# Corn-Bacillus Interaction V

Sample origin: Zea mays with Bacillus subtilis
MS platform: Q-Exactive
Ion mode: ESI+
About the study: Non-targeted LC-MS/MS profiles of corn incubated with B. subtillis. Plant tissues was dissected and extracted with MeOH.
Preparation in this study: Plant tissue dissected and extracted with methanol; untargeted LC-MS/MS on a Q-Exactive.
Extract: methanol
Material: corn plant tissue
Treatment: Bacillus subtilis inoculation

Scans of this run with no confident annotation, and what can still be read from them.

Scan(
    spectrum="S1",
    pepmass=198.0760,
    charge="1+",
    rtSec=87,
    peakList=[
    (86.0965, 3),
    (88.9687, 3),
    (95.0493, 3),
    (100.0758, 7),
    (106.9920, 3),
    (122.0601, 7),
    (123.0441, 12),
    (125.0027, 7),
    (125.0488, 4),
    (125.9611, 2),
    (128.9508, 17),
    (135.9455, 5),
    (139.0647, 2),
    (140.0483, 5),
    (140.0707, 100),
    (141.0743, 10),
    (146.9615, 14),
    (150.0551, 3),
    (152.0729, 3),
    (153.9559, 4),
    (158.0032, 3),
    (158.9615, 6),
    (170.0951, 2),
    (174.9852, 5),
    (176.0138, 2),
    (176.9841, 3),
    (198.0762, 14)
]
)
Losses from the precursor: C2H5NO2 to 123.0441. C9H12NO4+; most likely C9H11NO4 as [M+H]+. No structure assigned. This scan alone may not settle the call. (p = 0.93).
Structure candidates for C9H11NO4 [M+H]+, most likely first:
  2-hydroxy-N-(2-hydroxy-4-methoxyphenyl)acetamide, COc1ccc(NC(=O)CO)c(O)c1: 15%
  not listed: 85%

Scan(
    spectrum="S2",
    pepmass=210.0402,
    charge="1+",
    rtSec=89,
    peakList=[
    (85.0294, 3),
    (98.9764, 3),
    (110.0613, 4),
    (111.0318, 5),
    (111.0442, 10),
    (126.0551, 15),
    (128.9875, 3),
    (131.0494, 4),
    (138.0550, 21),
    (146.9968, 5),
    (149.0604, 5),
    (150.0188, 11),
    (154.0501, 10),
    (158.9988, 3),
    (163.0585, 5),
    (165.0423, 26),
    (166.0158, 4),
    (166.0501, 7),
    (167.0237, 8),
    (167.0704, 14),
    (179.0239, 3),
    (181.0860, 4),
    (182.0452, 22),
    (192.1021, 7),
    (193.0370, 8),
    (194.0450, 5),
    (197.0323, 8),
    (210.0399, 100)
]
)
Losses from the precursor: CO to 182.0452, CO2 to 166.0501, C2H4O2 to 150.0188. Composition C9H8NO5+; not identified further. This scan alone may not settle the call. (p = 0.98)

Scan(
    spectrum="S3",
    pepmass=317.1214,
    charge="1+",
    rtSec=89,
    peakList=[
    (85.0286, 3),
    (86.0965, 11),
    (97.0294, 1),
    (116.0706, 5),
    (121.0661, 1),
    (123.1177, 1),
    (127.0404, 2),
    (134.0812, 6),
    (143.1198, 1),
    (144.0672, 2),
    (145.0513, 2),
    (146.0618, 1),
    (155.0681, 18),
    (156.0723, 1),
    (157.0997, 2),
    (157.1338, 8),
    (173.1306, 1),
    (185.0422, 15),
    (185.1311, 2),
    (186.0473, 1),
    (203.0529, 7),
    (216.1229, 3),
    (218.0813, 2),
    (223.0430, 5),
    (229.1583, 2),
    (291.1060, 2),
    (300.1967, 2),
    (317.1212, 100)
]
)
Losses from the precursor: C6H10O5 to 155.0681. By mass alone: 134.0812 C5H12NO3+, 123.1177 C9H15+, 116.0706 C5H10NO2+, 86.0965 C5H12N+, 85.0286 C4H5O2+. Formula: undetermined. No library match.

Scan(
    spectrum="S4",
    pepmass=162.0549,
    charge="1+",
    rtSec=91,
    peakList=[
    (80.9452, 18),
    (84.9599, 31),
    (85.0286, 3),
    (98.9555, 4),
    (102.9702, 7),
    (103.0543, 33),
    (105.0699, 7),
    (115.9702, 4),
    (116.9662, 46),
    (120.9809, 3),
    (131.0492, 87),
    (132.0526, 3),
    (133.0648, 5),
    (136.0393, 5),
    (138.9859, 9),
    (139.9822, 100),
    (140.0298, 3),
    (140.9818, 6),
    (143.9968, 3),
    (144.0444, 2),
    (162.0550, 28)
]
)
Fragments: 136.0393 C7H6NO2+, 103.0543 C8H7+. Best ion formula, uncertain: C9H8NO2+. May be an in-source fragment. Much of the strong signal is not assigned to this ion.

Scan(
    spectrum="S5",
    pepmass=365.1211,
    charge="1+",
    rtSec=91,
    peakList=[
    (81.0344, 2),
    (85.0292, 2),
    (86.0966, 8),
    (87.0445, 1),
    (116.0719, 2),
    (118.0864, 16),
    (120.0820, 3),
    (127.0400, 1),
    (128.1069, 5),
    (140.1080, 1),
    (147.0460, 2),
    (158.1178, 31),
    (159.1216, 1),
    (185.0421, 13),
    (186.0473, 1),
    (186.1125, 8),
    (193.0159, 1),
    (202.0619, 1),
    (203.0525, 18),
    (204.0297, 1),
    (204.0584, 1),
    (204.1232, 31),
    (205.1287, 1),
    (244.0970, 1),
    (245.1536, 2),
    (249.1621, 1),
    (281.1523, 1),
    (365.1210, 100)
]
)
By mass alone: 118.0864 C5H12NO2+, 86.0966 C5H12N+, 85.0292 C4H5O2+, 81.0344 C5H5O+. Formula: undetermined. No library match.

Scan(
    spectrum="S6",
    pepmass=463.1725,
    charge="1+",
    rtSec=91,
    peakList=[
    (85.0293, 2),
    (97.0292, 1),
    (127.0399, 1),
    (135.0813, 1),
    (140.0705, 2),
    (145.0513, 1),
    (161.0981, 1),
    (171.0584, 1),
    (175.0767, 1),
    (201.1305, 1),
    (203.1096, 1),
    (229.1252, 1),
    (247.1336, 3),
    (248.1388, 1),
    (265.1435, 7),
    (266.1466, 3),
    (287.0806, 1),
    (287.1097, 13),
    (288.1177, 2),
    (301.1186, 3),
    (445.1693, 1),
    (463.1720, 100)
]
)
Losses from the precursor: C6H10O5 to 301.1186. By mass alone: 97.0292 C5H5O2+, 85.0293 C4H5O2+. Formula: undetermined. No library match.

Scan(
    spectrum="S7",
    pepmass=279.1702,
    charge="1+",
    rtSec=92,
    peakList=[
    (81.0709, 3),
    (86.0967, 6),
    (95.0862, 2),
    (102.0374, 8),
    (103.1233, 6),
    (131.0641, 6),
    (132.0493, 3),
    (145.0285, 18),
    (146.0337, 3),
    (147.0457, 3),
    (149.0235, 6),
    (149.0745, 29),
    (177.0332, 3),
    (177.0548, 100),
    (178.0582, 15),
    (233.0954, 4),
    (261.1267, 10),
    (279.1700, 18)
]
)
Fragments: 177.0548 C10H9O3+, 145.0285 C9H5O2+, 86.0967 C5H12N+. Tentatively Feruloylcadaverine, COc1cc(C=CC(=O)NCCCCCN)ccc1O (C15H22N2O3, [M+H]+). (p = 0.55).
Structure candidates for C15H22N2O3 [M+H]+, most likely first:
  Feruloylcadaverine, COc1cc(C=CC(=O)NCCCCCN)ccc1O: 55%
  not listed: 45%

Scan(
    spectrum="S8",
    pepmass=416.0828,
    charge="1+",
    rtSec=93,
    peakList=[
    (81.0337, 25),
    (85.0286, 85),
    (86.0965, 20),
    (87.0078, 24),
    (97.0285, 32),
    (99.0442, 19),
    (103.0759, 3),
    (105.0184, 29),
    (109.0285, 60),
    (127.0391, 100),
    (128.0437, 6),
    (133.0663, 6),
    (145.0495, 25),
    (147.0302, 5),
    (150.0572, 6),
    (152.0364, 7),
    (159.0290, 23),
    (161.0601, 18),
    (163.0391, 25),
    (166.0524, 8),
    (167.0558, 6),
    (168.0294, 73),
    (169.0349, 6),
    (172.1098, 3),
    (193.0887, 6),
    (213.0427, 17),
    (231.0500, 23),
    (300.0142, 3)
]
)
Assigned ions: 127.0391 C6H7O3+, 85.0286 C4H5O2+. C16H18NO12+; most likely C16H17NO12 as [M+H]+. No structure assigned. (p = 0.80)

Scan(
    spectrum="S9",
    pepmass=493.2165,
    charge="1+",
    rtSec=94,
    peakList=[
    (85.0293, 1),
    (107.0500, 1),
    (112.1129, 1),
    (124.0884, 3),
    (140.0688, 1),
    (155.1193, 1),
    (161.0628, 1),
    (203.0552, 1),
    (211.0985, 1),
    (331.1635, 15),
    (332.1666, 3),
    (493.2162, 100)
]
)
Losses from the precursor: C6H10O5 to 331.1635. By mass alone: 85.0293 C4H5O2+. Formula: undetermined. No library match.

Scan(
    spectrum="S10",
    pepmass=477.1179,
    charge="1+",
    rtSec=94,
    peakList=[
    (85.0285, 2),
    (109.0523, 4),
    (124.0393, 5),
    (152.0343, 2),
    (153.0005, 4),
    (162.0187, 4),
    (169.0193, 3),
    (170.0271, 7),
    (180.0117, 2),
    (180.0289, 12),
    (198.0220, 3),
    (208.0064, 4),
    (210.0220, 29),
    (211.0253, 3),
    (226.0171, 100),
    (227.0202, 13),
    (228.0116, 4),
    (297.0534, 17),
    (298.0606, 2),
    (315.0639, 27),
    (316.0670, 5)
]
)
Losses from the precursor: C6H10O5 to 315.0639, C6H12O6 to 297.0534. Fragment formulas: 315.0639 C12H15N2O6S+, 297.0534 C12H13N2O5S+, 226.0171 C9H8NO4S+, 210.0220 C9H8NO3S+. C18H25N2O11S+; most likely C18H24N2O11S as [M+H]+. No structure assigned. (p = 0.74)

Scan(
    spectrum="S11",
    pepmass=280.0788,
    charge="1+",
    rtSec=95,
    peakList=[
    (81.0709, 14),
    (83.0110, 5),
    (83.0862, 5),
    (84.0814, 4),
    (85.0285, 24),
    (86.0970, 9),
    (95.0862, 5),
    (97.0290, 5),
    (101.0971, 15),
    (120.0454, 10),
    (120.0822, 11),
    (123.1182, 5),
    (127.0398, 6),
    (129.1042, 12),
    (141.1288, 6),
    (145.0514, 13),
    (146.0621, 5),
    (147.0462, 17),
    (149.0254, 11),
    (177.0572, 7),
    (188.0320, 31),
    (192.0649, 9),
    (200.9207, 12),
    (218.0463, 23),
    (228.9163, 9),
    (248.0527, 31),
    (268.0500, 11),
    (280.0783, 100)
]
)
Losses from the precursor: CH4O to 248.0527. Main product ions: 248.0527 C10H11NNaO5+, 188.0320 C8H7NNaO3+, 101.0971 C6H13O+, 85.0285 C4H5O2+. Best ion formula, uncertain: C11H15NNaO6+. (p = 0.59)

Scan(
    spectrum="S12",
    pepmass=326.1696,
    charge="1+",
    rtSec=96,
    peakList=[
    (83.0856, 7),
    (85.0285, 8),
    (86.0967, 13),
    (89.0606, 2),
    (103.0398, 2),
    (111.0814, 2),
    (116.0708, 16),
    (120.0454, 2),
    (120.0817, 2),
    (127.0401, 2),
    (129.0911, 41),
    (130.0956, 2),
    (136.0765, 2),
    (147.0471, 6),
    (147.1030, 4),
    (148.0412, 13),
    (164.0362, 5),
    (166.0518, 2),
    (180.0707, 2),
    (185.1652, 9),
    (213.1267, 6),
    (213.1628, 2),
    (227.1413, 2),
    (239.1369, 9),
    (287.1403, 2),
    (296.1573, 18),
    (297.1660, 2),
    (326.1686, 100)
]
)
By mass alone: 116.0708 C5H10NO2+, 111.0814 C7H11O+, 86.0967 C5H12N+, 85.0285 C4H5O2+, 83.0856 C6H11+. Formula: undetermined. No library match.

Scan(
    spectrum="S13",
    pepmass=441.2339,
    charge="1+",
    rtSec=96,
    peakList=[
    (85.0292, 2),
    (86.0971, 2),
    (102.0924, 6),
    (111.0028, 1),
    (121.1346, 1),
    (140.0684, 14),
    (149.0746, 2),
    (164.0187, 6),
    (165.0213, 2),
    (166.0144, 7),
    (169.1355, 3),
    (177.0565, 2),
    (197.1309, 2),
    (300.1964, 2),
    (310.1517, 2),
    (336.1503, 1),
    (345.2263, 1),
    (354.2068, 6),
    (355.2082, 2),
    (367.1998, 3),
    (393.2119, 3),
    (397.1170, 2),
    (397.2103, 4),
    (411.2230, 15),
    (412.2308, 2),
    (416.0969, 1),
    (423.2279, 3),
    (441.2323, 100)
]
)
Losses from the precursor: CH2O to 411.2230. By mass alone: 102.0924 C5H12NO+, 86.0971 C5H12N+, 85.0292 C4H5O2+. Formula: undetermined. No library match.

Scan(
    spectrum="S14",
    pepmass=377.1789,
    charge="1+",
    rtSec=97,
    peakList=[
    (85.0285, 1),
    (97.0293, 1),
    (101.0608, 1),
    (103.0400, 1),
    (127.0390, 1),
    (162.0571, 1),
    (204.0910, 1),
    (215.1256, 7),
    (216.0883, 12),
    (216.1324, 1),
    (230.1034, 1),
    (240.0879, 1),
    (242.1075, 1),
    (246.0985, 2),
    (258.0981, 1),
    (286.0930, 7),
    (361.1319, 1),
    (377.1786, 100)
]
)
Losses from the precursor: C6H10O5 to 215.1256. Best ion formula, uncertain: C15H30NaO9+. This scan alone may not settle the call.

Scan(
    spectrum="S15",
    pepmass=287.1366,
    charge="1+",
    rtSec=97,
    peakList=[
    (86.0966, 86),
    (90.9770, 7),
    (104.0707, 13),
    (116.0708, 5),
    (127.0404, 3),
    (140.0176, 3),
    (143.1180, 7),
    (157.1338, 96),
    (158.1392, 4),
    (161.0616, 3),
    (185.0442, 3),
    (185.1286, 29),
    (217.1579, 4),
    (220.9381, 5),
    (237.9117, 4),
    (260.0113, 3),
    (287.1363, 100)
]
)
Tentatively Propacetamol, CCN(CC)CC(=O)Oc1ccc(NC(C)=O)cc1 (C14H20N2O3, [M+Na]+). This scan alone may not settle the call. (p = 0.53).
Structure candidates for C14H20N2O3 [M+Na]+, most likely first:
  Propacetamol, CCN(CC)CC(=O)Oc1ccc(NC(C)=O)cc1: 53%
  not listed: 47%

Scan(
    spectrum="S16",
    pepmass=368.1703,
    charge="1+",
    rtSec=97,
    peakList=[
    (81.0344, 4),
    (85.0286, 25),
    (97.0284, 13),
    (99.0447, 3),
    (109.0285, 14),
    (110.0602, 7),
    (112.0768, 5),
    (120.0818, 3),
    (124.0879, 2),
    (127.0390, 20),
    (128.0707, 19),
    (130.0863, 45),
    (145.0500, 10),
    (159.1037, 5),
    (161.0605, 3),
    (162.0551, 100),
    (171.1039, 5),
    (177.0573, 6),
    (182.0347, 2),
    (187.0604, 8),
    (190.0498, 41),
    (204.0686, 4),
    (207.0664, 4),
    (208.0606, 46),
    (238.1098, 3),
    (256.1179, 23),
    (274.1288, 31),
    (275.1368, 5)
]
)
Tentative formulas, best first: C18H26NO7+, score 0.62. Assuming C18H26NO7+: main product ions: 208.0606 C10H10NO4+, 190.0498 C10H8NO3+, 162.0551 C9H8NO2+. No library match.

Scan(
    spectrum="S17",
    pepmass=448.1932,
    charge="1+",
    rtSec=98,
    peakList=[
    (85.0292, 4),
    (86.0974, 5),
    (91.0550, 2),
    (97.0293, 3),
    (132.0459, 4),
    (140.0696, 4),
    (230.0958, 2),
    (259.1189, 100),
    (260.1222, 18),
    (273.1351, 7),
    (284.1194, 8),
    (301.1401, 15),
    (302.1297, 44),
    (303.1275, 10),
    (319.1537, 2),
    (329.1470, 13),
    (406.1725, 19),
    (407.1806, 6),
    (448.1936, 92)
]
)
Tentatively NC1=NC2NCC(CNc3ccc(C(=O)NC(CCC(=O)O)C(=O)O)cc3)NC2C(=O)N1 (C19H25N7O6, [M+H]+). This scan alone may not settle the call. (p = 0.54).
Structure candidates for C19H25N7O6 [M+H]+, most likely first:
  NC1=NC2NCC(CNc3ccc(C(=O)NC(CCC(=O)O)C(=O)O)cc3)NC2C(=O)N1: 54%
  not listed: 46%

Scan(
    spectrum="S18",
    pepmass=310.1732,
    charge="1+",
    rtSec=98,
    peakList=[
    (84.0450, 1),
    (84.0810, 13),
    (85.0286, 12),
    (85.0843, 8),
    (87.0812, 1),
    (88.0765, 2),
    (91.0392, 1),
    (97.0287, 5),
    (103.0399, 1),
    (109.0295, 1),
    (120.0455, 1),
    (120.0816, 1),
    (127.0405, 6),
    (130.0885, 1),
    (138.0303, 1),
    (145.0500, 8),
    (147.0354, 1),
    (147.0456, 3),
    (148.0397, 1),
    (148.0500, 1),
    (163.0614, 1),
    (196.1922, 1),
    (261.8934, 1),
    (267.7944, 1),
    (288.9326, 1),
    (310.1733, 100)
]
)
By mass alone: 109.0295 C6H5O2+, 88.0765 C4H10NO+, 85.0286 C4H5O2+, 84.0810 C5H10N+, 84.0450 C4H6NO+. Formula: undetermined. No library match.

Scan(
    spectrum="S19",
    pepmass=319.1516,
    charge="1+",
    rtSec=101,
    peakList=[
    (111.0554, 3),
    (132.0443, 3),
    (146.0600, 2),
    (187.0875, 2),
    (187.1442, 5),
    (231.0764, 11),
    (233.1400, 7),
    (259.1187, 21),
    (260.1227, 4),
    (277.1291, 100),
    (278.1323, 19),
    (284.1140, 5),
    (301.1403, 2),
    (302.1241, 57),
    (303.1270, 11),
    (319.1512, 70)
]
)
Losses from the precursor: NH3 to 302.1241. Fragments: 302.1241 C14H16N5O3+, 277.1291 C13H17N4O3+, 259.1187 C13H15N4O2+. Best ion formula, uncertain: C14H19N6O3+. (p = 0.77)
